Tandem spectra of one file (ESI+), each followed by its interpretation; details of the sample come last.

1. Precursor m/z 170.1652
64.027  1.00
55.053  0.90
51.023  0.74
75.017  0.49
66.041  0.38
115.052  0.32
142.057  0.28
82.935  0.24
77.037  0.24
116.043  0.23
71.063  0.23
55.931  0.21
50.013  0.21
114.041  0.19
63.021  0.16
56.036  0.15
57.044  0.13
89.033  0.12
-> By mass alone: 57.044 C2H5N2+, 55.053 C4H7+. Formula: undetermined. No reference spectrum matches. Elutes at 1.0 min.

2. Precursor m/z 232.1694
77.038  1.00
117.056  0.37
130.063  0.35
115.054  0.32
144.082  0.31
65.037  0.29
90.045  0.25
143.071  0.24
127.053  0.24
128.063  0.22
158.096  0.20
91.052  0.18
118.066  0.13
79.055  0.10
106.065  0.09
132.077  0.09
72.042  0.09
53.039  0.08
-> By mass alone: 158.096 C11H12N+, 115.054 C9H7+, 106.065 C7H8N+, 79.055 C6H7+, 53.039 C4H5+. Formula: undetermined. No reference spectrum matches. Elutes at 1.3 min.

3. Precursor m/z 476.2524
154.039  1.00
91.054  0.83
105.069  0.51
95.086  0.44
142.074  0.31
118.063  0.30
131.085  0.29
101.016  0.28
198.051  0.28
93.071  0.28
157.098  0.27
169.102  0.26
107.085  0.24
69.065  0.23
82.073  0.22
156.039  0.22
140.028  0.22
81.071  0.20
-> By mass alone: 95.086 C7H11+, 93.071 C7H9+, 91.054 C7H7+. Formula: undetermined. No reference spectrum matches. Elutes at 1.4 min.

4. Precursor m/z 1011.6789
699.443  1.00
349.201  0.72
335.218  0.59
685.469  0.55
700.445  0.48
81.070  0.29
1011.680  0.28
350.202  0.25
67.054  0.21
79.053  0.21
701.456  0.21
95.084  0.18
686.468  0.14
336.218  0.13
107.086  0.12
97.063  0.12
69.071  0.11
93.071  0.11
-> Ion formula probably C57H96NaO13+. Elutes at 3.1 min.
Fragment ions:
- 67.054: C5H7+
- 69.071: C5H9+
- 79.053: C6H7+
- 81.070: C6H9+
- 93.071: C7H9+
- 95.084: C7H11+
- 97.063: C4H10NaO+
- 107.086: C8H11+
- 1011.680: precursor

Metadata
Species: Antarctic bacteria
Acquired on: Agilent QTOF
Run details: medium: ISP4
Title: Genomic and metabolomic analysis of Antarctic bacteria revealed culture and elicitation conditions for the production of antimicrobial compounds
Tags: Metabolome, Antarctic, Bacteria
